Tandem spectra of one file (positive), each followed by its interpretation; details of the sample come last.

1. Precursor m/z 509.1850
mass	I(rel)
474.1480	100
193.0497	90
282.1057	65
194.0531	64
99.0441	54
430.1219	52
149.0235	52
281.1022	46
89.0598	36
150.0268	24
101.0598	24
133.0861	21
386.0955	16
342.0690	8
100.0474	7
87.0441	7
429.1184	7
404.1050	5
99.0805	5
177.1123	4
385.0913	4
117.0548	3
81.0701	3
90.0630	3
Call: Likely formula C24H26O11 ([M+NH4]+, ion C24H30NO11+). What was isolated is the M+1 isotope of that ion. Confidence 0.87. Retention time: 7.5 min.

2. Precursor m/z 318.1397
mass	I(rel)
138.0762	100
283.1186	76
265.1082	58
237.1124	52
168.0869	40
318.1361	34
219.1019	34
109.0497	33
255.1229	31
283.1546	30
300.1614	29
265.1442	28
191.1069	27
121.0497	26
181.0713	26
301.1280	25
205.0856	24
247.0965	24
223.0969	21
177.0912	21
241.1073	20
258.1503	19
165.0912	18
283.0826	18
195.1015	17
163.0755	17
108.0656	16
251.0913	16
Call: Precursor loses C6H12O6 to 138.0762. Small ions: 121.0497 C4H9O4+, 109.0497 C3H9O4+, 108.0656 C3H10NO3+. Retention time: 4.1 min.

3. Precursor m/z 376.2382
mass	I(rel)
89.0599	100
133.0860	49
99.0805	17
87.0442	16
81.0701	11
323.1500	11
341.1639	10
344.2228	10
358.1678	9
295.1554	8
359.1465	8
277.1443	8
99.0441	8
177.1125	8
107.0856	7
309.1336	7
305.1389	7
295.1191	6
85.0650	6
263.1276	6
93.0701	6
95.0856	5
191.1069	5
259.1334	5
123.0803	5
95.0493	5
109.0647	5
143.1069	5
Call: Small ions: 143.1069 C8H15O2+, 133.0860 C6H13O3+, 123.0803 C8H11O+, 109.0647 C7H9O+, 107.0856 C8H11+, 99.0805 C6H11O+, 99.0441 C5H7O2+, 95.0856 C7H11+, 95.0493 C6H7O+, 93.0701 C7H9+, 89.0599 C4H9O2+, 87.0442 C4H7O2+, 85.0650 C5H9O+, 81.0701 C6H9+. Retention time: 5.9 min.

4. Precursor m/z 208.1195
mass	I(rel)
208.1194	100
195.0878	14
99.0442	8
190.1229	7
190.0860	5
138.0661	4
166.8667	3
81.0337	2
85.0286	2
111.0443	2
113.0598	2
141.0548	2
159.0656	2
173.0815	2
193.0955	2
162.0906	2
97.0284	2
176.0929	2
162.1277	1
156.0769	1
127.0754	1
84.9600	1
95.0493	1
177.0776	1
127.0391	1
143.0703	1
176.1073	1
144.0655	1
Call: Ion formula probably C9H14N5O+. This spectrum alone may not be enough to confirm it. Retention time: 0.8 min.

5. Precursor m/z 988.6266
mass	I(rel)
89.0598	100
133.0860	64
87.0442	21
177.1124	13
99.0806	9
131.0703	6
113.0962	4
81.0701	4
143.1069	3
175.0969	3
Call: Ion formula probably C44H94NO22+. Confidence 0.52. Retention time: 6.3 min.
Ranked candidates for C44H90O22 [M+NH4]+: OCCOCCOCCOCCOCCOCCOCCOCCOCCOCCOCCCCOCCOCCOCCOCCOCCOCCOCCOCCOCCOCCO 0.08; CCOCCOCCOCCOCCOCCOCCOCCOCCOCCOCCOCCOCCOCCOCCOCCOCCOCCOCCOCCOCCOCCO (in silico) 0.08; something else 0.84
Peak formulas, by exact mass: m/z 87.0442 C4H7O2+; m/z 89.0598 C4H9O2+; m/z 99.0806 C6H11O+; m/z 131.0703 C6H11O3+; m/z 133.0860 C6H13O3+; m/z 177.1124 C8H17O4+

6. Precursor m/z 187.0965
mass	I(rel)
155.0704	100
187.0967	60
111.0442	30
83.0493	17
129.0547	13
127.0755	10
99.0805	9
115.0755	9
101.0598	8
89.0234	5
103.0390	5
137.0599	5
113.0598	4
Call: Likely formula C9H14O4 ([M+H]+, ion C9H15O4+). Confidence 0.75. Retention time: 4.8 min.
Peak formulas, by exact mass: m/z 83.0493 C5H7O+; m/z 89.0234 C3H5O3+ (loss of C6H10O); m/z 99.0805 C6H11O+ (loss of C3H4O3); m/z 101.0598 C5H9O2+ (loss of C4H6O2); m/z 103.0390 C4H7O3+ (loss of C5H8O); m/z 111.0442 C6H7O2+ (loss of C3H8O2); m/z 113.0598 C6H9O2+ (loss of C3H6O2); m/z 115.0755 C6H11O2+ (loss of C3H4O2); m/z 127.0755 C7H11O2+ (loss of C2H4O2); m/z 129.0547 C6H9O3+ (loss of C3H6O); m/z 137.0599 C8H9O2+ (loss of CH6O2); m/z 155.0704 C8H11O3+ (loss of CH4O); m/z 187.0967 C9H15O4+ (precursor)

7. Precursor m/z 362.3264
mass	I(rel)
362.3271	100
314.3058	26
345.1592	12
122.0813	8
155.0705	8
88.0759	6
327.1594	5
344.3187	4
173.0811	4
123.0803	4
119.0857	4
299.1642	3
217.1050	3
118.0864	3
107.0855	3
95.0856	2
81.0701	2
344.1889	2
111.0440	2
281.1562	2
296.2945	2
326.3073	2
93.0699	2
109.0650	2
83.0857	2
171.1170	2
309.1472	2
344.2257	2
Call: Ion formula probably C20H44NO4+. Confidence 0.57. Retention time: 8.0 min.
Peak formulas, by exact mass: m/z 81.0701 C6H9+; m/z 83.0857 C6H11+; m/z 88.0759 C4H10NO+; m/z 93.0699 C7H9+; m/z 95.0856 C7H11+; m/z 107.0855 C8H11+; m/z 109.0650 C7H9O+; m/z 111.0440 C6H7O2+; m/z 118.0864 C5H12NO2+; m/z 119.0857 C9H11+; m/z 122.0813 C4H12NO3+; m/z 123.0803 C8H11O+; m/z 296.2945 C19H38NO+ (loss of CH6O3); m/z 314.3058 C19H40NO2+ (loss of CH4O2); m/z 362.3271 C20H44NO4+ (precursor)

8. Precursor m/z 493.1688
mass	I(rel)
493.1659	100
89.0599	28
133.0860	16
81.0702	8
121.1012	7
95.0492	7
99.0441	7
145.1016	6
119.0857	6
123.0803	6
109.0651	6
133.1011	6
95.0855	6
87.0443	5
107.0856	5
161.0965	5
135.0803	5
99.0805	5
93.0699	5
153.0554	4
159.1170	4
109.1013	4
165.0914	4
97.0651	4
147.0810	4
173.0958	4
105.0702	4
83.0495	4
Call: Likely formula C22H30O11 ([M+Na]+, ion C22H30NaO11+). This ion alone may not settle the call. Confidence 0.71. Retention time: 6.7 min.
Peak formulas, by exact mass: m/z 81.0702 C6H9+; m/z 83.0495 C5H7O+; m/z 87.0443 C4H7O2+; m/z 89.0599 C4H9O2+; m/z 93.0699 C7H9+; m/z 95.0492 C6H7O+; m/z 95.0855 C7H11+; m/z 97.0651 C6H9O+; m/z 99.0441 C5H7O2+; m/z 99.0805 C6H11O+; m/z 105.0702 C8H9+; m/z 107.0856 C8H11+; m/z 109.0651 C7H9O+; m/z 109.1013 C8H13+; m/z 119.0857 C9H11+; m/z 121.1012 C9H13+; m/z 123.0803 C8H11O+; m/z 133.0860 C6H13O3+; m/z 133.1011 C10H13+; m/z 135.0803 C9H11O+; m/z 145.1016 C11H13+; m/z 147.0810 C10H11O+; m/z 153.0554 C8H9O3+; m/z 159.1170 C12H15+; m/z 161.0965 C11H13O+; m/z 165.0914 C10H13O2+; m/z 173.0958 C12H13O+; m/z 493.1659 C22H30NaO11+ (precursor)

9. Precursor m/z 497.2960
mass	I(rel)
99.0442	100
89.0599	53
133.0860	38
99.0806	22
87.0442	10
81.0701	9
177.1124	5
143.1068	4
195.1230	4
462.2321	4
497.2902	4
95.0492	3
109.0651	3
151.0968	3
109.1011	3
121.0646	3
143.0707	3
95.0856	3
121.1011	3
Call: Tentative formulas, best first: C23H45O11+ (97% of fragment height). If right, neutral C23H44O11, [M+H]+. If C23H45O11+: main product ions: 177.1124 C8H17O4+, 133.0860 C6H13O3+, 99.0806 C6H11O+, 99.0442 C5H7O2+, 89.0599 C4H9O2+, 87.0442 C4H7O2+, 81.0701 C6H9+. Retention time: 6.6 min.

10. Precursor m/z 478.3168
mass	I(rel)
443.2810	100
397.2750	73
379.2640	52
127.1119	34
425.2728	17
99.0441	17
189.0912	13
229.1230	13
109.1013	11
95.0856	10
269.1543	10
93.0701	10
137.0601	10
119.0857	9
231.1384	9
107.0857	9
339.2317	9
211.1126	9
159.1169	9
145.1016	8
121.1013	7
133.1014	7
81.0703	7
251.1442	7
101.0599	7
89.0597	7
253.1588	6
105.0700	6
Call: Ion formula probably C27H44NO6+. Confidence 0.85. Retention time: 8.5 min.
Peak formulas, by exact mass: m/z 81.0703 C6H9+; m/z 93.0701 C7H9+; m/z 95.0856 C7H11+; m/z 99.0441 C5H7O2+; m/z 101.0599 C5H9O2+; m/z 105.0700 C8H9+; m/z 107.0857 C8H11+; m/z 109.1013 C8H13+; m/z 119.0857 C9H11+; m/z 121.1013 C9H13+; m/z 127.1119 C8H15O+; m/z 133.1014 C10H13+; m/z 137.0601 C8H9O2+; m/z 145.1016 C11H13+; m/z 159.1169 C12H15+; m/z 189.0912 C12H13O2+; m/z 211.1126 C15H15O+; m/z 229.1230 C15H17O2+; m/z 231.1384 C15H19O2+; m/z 251.1442 C18H19O+; m/z 253.1588 C18H21O+; m/z 379.2640 C26H35O2+ (loss of CH9NO4); m/z 397.2750 C26H37O3+ (loss of CH7NO3); m/z 443.2810 C27H39O5+ (loss of H2O + NH3)

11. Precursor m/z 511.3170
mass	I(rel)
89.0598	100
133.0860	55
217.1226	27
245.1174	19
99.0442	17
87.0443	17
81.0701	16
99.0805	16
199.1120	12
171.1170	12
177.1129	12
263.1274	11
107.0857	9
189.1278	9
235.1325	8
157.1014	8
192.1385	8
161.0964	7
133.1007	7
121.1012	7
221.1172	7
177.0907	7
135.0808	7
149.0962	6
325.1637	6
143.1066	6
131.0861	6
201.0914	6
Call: Small ions: 171.1170 C13H15+, 157.1014 C12H13+, 149.0962 C10H13O+, 143.1066 C8H15O2+, 135.0808 C9H11O+, 133.0860 C6H13O3+, 131.0861 C10H11+, 121.1012 C9H13+, 107.0857 C8H11+, 99.0805 C6H11O+, 99.0442 C5H7O2+, 89.0598 C4H9O2+, 87.0443 C4H7O2+, 81.0701 C6H9+. Retention time: 8.0 min.

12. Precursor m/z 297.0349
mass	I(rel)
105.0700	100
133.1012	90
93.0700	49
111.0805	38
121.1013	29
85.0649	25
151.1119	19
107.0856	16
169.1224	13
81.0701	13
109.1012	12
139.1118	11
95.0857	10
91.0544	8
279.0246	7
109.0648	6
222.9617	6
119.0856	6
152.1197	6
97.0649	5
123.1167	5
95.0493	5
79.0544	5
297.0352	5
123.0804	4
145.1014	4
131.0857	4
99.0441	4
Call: Small ions: 95.0857 C7H11+, 95.0493 C6H7O+, 93.0700 C7H9+, 91.0544 C7H7+, 85.0649 C5H9O+, 81.0701 C6H9+. Tentative formulas, best first: C14H14ClO3S+ (84% of fragment height). Retention time: 9.0 min.

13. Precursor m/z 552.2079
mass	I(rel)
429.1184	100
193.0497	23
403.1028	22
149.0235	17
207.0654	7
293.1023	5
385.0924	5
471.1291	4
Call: Likely formula C26H30O12 ([M+NH4]+, ion C26H34NO12+). Some main peaks are unassigned, so the spectrum may be mixed. Retention time: 9.0 min.

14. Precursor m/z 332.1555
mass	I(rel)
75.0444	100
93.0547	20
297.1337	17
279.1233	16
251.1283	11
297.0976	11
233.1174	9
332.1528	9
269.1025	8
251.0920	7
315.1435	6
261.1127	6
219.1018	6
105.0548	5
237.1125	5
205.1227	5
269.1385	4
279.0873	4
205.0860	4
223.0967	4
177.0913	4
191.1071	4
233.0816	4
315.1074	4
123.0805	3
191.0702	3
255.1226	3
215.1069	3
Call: Likely formula C11H22O10 ([M+NH4]+, ion C11H26NO10+). Confidence 0.74. Retention time: 4.5 min.
Peak formulas, by exact mass: m/z 75.0444 C3H7O2+; m/z 93.0547 C3H9O3+; m/z 105.0548 C4H9O3+; m/z 332.1528 C11H26NO10+ (precursor)

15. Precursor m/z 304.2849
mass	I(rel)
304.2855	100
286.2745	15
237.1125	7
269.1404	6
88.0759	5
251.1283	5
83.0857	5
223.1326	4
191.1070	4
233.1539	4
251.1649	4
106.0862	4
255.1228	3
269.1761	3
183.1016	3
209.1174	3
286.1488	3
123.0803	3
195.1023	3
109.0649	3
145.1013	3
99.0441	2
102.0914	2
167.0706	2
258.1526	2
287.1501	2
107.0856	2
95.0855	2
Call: Ion formula probably C17H38NO3+. Retention time: 6.3 min.

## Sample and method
Source given for the study: environmental samples
MS platform: Q Exactive
Study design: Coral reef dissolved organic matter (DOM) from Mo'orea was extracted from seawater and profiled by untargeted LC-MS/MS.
Setting: coral reef, Mo'orea
Material: seawater DOM (PPL extract)
Method: Q Exactive LC-MS/MS, PPL extract
Title: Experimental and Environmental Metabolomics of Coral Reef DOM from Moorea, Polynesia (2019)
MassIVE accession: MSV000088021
